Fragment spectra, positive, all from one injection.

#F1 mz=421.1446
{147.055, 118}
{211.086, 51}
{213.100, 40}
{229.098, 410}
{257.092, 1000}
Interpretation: Candidate ion formulas, none certain: C16H25N2O11+, score 0.32. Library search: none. RT 3.7 min.

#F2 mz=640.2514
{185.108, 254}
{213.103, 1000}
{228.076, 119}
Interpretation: Candidate ion formulas, none certain: C25H42N3O16+, score 0.10. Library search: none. RT 3.7 min.

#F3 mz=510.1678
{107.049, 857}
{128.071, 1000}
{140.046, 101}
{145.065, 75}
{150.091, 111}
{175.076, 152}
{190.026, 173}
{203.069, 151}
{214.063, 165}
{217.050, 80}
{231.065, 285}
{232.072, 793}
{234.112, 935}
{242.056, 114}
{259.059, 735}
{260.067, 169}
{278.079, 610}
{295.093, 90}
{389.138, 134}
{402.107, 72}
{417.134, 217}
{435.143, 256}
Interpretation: No confident formula. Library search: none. RT 3.7 min.

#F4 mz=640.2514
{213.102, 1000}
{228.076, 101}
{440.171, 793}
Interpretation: Candidate ion formulas, none certain: C25H42N3O16+, score 0.13. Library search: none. RT 3.7 min.

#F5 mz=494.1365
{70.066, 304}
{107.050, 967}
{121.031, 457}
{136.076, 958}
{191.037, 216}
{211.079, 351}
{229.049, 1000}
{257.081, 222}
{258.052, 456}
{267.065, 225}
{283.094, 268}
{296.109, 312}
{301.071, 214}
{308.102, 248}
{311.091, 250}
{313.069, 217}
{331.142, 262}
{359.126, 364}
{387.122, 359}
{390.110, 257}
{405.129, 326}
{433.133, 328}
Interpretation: By mass alone: 136.076 C8H10NO+, 107.050 C7H7O+, 70.066 C4H8N+. No confident formula. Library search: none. RT 3.8 min.

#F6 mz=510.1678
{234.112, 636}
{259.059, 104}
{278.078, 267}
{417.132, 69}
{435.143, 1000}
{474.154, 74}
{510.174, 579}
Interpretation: Candidate ion formulas, none certain: C22H34NNaO7PS+, score 0.09. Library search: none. RT 3.7 min.

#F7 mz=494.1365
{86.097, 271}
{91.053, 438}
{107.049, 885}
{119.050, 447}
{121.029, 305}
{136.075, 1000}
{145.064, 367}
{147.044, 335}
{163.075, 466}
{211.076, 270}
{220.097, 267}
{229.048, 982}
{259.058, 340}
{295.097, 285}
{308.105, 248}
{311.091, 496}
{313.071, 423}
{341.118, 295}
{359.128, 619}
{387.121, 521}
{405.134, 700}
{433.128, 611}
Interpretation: By mass alone: 86.097 C5H12N+. No confident formula. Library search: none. RT 3.7 min.

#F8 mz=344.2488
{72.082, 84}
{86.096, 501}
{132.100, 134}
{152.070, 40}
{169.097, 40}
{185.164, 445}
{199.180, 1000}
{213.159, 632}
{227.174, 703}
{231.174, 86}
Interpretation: By mass alone: 86.096 C5H12N+, 72.082 C4H10N+. No confident formula. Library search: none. RT 3.7 min.

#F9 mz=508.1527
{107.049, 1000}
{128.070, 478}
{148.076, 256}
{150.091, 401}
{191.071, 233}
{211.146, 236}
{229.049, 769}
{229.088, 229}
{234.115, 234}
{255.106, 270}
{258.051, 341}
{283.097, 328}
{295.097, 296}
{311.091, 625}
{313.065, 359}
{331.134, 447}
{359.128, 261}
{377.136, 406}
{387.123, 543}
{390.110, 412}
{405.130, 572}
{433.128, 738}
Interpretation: Reads as metal adduct ion. RT 3.7 min.

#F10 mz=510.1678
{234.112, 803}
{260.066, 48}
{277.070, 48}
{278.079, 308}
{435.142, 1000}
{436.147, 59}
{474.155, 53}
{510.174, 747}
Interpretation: Candidate ion formulas, none certain: C26H28N3O6S+, score 0.30. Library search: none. RT 3.7 min.

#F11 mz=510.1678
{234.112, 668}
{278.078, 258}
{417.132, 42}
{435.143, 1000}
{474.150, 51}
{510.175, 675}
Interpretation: Candidate ion formulas, none certain: C26H28N3O6S+, score 0.51. If right, neutral C26H27N3O6S, [M+H]+. If C26H28N3O6S+: assigned ions: 474.150 C26H24N3O4S+, 417.132 C25H21O6+, 234.112 C13H16NO3+. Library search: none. RT 3.7 min.

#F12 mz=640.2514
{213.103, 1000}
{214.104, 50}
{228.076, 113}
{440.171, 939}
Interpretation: Candidate ion formulas, none certain: C25H42N3O16+, score 0.10. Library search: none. RT 3.7 min.

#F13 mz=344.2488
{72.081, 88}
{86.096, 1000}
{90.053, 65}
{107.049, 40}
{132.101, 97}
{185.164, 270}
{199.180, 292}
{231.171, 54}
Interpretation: By mass alone: 86.096 C5H12N+, 72.081 C4H10N+. No confident formula. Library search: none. RT 3.7 min.

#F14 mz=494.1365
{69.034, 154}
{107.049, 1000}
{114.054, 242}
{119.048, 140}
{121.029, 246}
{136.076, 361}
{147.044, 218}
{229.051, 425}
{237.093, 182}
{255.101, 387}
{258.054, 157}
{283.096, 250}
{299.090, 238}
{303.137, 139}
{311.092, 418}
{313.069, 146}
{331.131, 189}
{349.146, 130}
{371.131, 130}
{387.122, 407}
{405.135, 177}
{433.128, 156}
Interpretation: By mass alone: 136.076 C8H10NO+, 114.054 C5H8NO2+, 69.034 C4H5O+. No confident formula. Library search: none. RT 3.7 min.

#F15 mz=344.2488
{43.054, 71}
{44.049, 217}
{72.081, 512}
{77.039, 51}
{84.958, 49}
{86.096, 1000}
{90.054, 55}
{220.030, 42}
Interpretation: By mass alone: 90.054 C3H8NO2+, 86.096 C5H12N+, 77.039 C6H5+, 72.081 C4H10N+, 44.049 C2H6N+, 43.054 C3H7+. No confident formula. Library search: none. RT 3.7 min.

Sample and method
Source: Penicillium atrosanguineum
MS platform: 6545 Q-TOF LC/MS
Preparation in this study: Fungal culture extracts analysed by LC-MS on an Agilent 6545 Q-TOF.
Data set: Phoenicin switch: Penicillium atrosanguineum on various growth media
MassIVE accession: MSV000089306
